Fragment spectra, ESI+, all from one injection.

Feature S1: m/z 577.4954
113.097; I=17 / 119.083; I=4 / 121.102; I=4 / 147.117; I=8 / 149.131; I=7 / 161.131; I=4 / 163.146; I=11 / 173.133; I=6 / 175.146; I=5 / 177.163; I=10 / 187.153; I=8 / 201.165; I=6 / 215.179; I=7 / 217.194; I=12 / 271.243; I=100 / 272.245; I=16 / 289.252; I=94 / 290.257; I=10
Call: Possibly a dimer of the ion at 289.252. Formula: undetermined. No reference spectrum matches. Retention 8.0 min.

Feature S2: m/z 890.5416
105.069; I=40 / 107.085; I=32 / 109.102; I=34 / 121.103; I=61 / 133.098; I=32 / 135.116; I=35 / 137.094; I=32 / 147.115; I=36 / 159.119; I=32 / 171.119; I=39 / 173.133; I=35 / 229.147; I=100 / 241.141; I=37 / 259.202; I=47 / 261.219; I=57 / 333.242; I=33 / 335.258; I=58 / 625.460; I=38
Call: Low-mass fragments fit 107.085 C8H11+, 105.069 C8H9+. Formula: undetermined. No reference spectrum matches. Retention 8.0 min.

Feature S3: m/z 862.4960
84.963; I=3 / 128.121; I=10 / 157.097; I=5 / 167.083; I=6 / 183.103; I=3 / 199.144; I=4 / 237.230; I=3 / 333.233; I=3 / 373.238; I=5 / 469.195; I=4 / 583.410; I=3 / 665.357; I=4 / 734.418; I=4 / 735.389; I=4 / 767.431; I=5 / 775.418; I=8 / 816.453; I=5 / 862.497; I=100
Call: Losses from the precursor: C2H6O to 816.453. Formula: undetermined. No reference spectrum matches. Retention 8.0 min.

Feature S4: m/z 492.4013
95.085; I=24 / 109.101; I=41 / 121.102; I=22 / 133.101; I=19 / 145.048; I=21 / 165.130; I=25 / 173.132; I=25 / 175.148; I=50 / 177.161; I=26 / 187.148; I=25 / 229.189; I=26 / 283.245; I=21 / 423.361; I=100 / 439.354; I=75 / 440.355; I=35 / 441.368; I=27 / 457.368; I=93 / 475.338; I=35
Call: Low-mass fragments fit 173.132 C13H17+, 109.101 C8H13+, 95.085 C7H11+. Formula: undetermined. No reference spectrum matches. Retention 8.1 min.

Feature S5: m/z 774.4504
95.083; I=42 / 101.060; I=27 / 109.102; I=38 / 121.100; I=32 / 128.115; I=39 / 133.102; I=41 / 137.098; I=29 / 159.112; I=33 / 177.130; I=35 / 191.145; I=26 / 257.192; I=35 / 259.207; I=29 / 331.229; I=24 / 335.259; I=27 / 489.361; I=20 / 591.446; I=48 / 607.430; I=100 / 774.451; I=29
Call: Low-mass fragments fit 101.060 C5H9O2+. Formula: undetermined. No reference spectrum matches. Retention 8.1 min.

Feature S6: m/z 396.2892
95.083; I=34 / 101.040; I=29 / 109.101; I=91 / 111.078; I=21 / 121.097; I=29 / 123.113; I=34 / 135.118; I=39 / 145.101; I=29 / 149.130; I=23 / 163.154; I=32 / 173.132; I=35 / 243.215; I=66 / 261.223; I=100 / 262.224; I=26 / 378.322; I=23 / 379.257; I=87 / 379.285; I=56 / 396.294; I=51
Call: Low-mass fragments fit 173.132 C13H17+, 163.154 C6H19N4O+, 109.101 C8H13+. Formula: undetermined. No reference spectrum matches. Retention 8.1 min.

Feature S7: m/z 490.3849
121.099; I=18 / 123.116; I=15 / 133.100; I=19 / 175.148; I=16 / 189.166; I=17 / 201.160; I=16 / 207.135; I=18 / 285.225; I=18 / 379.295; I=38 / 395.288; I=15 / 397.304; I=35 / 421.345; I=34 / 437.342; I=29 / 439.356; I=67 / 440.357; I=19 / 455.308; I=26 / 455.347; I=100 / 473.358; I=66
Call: Tentative composition C30H52NO4+. This scan alone may not settle the call. Retention 8.1 min.

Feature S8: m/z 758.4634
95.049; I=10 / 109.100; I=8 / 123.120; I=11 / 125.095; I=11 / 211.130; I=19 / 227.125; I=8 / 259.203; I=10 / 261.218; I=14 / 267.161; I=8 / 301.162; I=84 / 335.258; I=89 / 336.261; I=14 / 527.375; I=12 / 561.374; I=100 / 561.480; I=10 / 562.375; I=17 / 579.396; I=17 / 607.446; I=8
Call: Low-mass fragments fit 125.095 C8H13O+, 109.100 C8H13+, 95.049 C6H7O+. Formula: undetermined. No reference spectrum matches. Retention 8.1 min.

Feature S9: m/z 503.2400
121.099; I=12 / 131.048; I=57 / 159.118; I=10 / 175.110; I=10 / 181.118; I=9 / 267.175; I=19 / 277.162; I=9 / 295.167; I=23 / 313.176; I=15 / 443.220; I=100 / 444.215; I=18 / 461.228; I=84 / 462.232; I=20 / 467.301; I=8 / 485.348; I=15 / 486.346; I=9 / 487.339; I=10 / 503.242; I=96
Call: Losses from the precursor: C2H2O to 461.228. Formula: undetermined. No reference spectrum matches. Retention 8.1 min.

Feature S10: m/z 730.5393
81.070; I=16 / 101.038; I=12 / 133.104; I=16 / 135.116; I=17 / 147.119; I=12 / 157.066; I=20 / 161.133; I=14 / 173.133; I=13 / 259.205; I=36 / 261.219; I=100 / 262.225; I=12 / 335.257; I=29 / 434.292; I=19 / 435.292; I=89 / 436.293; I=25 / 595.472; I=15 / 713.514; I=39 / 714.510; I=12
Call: Low-mass fragments fit 101.038 C8H5+, 81.070 C6H9+. Formula: undetermined. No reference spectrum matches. Retention 8.2 min.

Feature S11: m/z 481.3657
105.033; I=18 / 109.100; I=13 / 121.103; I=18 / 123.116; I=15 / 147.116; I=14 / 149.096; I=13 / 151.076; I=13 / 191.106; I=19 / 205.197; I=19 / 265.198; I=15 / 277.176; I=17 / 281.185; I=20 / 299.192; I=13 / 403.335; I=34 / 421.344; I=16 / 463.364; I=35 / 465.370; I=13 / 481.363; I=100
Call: Losses from the precursor: C2H4O2 to 421.344. Low-mass fragments fit 123.116 C9H15+, 109.100 C8H13+. Formula: undetermined. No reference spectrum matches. Retention 8.2 min.

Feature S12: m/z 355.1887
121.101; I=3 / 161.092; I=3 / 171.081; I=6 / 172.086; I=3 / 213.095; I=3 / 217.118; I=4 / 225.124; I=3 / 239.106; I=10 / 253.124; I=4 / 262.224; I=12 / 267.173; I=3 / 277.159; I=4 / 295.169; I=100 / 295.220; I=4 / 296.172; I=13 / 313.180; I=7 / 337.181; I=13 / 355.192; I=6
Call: Tentative composition C22H27O4+. (p = 0.85). Retention 8.2 min.
Annotated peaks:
295.169 C20H23O2+ (loss of C2H4O2)

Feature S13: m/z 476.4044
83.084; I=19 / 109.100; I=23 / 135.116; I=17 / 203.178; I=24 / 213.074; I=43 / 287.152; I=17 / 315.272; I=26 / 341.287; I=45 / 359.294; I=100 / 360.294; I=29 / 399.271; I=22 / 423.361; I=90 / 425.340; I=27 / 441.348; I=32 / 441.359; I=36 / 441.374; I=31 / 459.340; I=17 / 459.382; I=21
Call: Low-mass fragments fit 109.100 C8H13+, 83.084 C6H11+. Formula: undetermined. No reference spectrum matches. Retention 8.2 min.

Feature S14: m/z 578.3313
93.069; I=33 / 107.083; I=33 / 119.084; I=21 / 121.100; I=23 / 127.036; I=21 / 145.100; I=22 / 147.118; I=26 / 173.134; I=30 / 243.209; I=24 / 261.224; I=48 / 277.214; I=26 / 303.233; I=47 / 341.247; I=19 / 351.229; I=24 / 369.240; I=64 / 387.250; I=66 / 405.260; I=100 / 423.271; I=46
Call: Tentative composition C31H48NO9+. (p = 0.64). Retention 8.3 min.
Annotated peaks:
423.271 C24H39O6+ (loss of C7H9NO3)
405.260 C24H37O5+ (loss of C7H11NO4)
387.250 C24H35O4+ (loss of C7H13NO5)
369.240 C24H33O3+
351.229 C24H31O2+
341.247 C23H33O2+
277.214 C18H29O2+
243.209 C18H27+
145.100 C11H13+
119.084 C9H11+
93.069 C7H9+

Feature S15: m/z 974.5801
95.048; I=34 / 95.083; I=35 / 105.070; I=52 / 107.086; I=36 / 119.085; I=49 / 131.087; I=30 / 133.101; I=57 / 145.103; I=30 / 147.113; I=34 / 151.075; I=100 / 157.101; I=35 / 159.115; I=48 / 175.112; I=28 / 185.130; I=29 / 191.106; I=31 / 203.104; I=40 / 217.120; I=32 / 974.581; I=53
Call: Low-mass fragments fit 159.115 C12H15+, 119.085 C9H11+. Formula: undetermined. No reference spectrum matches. Retention 8.3 min.

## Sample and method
Organism or sample type: Euphorbia lagascae
Mass spectrometer: maXis
Sample metadata: method: LC-MS/MS reverse phase C18, ESI positive, qTOF maXis II; extract: ethyl acetate then acetonitrile; material: whole plant, pooled specimens; setting: botanical garden greenhouse
Dataset: Metabolomic profiles of 43 Euphorbia species
